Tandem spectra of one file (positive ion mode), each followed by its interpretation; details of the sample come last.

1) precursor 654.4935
dominant: 461.4364 [C31H57O2+]
major: 654.4923 [C37H68NO8+ (precursor)]
minor: 601.4514
trace: 119.0864 [C9H11+], 485.4376 [C33H57O2+], 637.4704 [C37H65O8+ loss of NH3]
ID: Ion C37H68NO8+, likely [M+NH4]+ of C37H64O8; structure open. Confidence 0.77. Elutes at 5.3 min.

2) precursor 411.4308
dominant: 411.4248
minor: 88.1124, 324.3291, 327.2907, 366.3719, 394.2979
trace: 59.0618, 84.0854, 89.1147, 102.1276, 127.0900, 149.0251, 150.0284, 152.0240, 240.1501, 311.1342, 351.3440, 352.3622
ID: Neutral losses: C2H7N to 366.3719. Fragments with one fitting formula: 102.1276 C6H16N+, 88.1124 C5H14N+. Elutes at 5.4 min.

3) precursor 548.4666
dominant: 548.4662 [C32H63NNaO4+ (precursor)]
major: 102.1275 [C6H16N+]
minor: 100.1137, 429.3804, 531.2750
trace: 60.0810, 88.1102, 101.1069, 101.1183, 165.0948, 273.1724, 313.2290, 313.2435, 401.2100, 429.3696 [C27H50NaO2+], 431.3835, 447.3498, 489.2417, 531.3737
ID: Tentative composition C32H63NNaO4+. This ion alone may not settle the call. Confidence 0.51. Elutes at 5.5 min.

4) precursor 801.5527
dominant: 219.1739 [C15H23O+], 801.5522 [C48H73N4O6+ (precursor)]
minor: 784.5273 [C48H70N3O6+ loss of NH3]
ID: Tentatively Irganox 3114, CC(C)(C)c1cc(Cn2c(=O)n(Cc3cc(C(C)(C)C)c(O)c(C(C)(C)C)c3)c(=O)n(Cc3cc(C(C)(C)C)c(O)c(C(C)(C)C)c3)c2=O)cc(C(C)(C)C)c1O (C48H69N3O6, [M+NH4]+). Likely class: Benzene and substituted derivatives. Confidence 0.65. Elutes at 5.5 min.
Possible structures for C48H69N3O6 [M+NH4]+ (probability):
  Irganox 3114, CC(C)(C)c1cc(Cn2c(=O)n(Cc3cc(C(C)(C)C)c(O)c(C(C)(C)C)c3)c(=O)n(Cc3cc(C(C)(C)C)c(O)c(C(C)(C)C)c3)c2=O)cc(C(C)(C)C)c1O (0.65)
  not listed (0.35)

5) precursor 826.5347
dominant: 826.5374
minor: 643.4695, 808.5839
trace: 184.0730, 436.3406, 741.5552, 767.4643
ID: Composition C46H78NNaO8P+; not identified further. Elutes at 5.5 min.

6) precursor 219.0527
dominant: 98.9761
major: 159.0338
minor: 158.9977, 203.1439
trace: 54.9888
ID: Likely metal adduct ion. Confidence 0.60. Elutes at 5.5 min.

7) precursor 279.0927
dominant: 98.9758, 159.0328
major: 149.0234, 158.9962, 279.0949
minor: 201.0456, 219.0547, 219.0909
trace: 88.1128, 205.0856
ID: Likely metal adduct ion. Confidence 0.62. Elutes at 5.5 min.

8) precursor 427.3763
dominant: 185.1178 [C10H17O3+]
minor: 121.1002, 139.1104, 203.1326, 297.2471, 315.2479
trace: 59.0621, 69.0745, 88.1117, 100.1142, 101.1163, 102.1280, 131.0822, 155.0786, 165.0976, 239.1288, 262.9818, 297.2611, 397.2520
ID: Ion C26H51O4+, likely [M+H]+ of C26H50O4; structure open. Likely class: Fatty Acyls. This scan alone may not settle the call. Confidence 0.88. Elutes at 5.5 min.
Possible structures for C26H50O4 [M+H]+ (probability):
  Dioctyl sebacate, CCCCCCCCOC(=O)CCCCCCCCC(=O)OCCCCCCCC (0.28)
  bis (2ethylhexyl) sebacate, CCCCC(CC)COC(=O)CCCCCCCCC(=O)OCC(CC)CCCC (0.11)
  bis(6-methylheptyl) decanedioate, CC(C)CCCCCOC(=O)CCCCCCCCC(=O)OCCCCCC(C)C (0.03)
  not listed (0.58)

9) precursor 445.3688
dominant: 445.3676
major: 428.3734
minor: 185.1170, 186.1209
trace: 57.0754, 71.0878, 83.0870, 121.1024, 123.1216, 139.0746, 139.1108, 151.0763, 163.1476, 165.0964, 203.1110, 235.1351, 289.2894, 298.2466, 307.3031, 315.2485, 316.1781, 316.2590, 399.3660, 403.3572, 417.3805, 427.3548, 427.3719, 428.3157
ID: Tentative composition C29H49O3+. This scan alone may not settle the call. Elutes at 5.5 min.

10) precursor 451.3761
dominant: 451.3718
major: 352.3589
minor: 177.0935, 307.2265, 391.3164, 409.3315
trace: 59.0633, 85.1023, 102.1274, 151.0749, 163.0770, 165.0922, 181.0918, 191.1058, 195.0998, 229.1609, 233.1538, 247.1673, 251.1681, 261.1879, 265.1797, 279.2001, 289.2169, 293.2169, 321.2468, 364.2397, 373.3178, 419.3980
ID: Neutral losses: C3H6 to 409.3315. Fragments with one fitting formula: 102.1274 C6H16N+. Elutes at 5.6 min.

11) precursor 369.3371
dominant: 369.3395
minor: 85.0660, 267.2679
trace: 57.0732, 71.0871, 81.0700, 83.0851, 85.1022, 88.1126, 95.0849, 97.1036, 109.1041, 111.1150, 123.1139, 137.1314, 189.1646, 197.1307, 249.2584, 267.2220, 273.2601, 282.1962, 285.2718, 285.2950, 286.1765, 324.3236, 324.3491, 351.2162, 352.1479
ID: Fragments with one fitting formula: 95.0849 C7H11+, 88.1126 C5H14N+, 85.1022 C6H13+, 83.0851 C6H11+, 81.0700 C6H9+. Elutes at 5.6 min.

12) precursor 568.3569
dominant: 551.3306 [C34H48O4P+ loss of NH3]
major: 439.2047 [C26H32O4P+], 495.2667 [C30H40O4P+ loss of C4H11N]
minor: 383.1419 [C22H24O4P+], 568.3614 [C34H51NO4P+ (precursor)]
trace: 327.0791 [C18H16O4P+]
ID: Ion C34H51NO4P+, likely [M+NH4]+ of C34H47O4P; structure open. Confidence 0.90. Elutes at 5.6 min.
Possible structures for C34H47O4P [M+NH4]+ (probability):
  bis(2,4-ditert-butylphenyl) phenyl phosphate, CC(C)(C)c1ccc(OP(=O)(Oc2ccccc2)Oc2ccc(C(C)(C)C)cc2C(C)(C)C)c(C(C)(C)C)c1 (0.22)
  CC(C)(C)c1ccc(OP(=O)(Oc2ccc(C(C)(C)C)cc2)Oc2ccc(C(C)(C)C)cc2C(C)(C)C)cc1 (in silico) (0.12)
  not listed (0.66)

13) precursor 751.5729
dominant: 751.5726 [C41H81N2NaO6P+ (precursor)]
minor: 568.5052 [C36H67NNaO2+], 692.4985 [C38H72NNaO6P+ loss of C3H9N]
ID: Lipid SM 36:2;O2 (C41H81N2O6P, [M+Na]+); chains and positions are not fixed. Confidence 0.96. Elutes at 6.0 min.

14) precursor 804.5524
dominant: 804.5518 [C44H80NNaO8P+ (precursor)]
minor: 621.4851, 745.4782 [C41H71NaO8P+ loss of C3H9N]
trace: 146.9816 [C2H5NaO4P+], 184.0724, 413.2660, 414.2708, 599.5016
ID: Ion C44H80NNaO8P+, likely [M+Na]+ of C44H80NO8P; structure open. Likely class: Glycerophospholipids. Confidence 0.74. Elutes at 6.0 min.

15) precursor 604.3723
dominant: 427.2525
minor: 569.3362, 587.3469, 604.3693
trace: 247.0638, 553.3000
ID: Neutral losses: NH3 to 587.3469, H2O + NH3 to 569.3362. Elutes at 6.4 min.

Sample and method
Organism or sample type: Rattus norvegicus
Sample: sex: Male; strain: high capacity runner (HCR); treatment: untrained control; material: plasma; time: 14 week of age; method: RP LC-QTOF
Title: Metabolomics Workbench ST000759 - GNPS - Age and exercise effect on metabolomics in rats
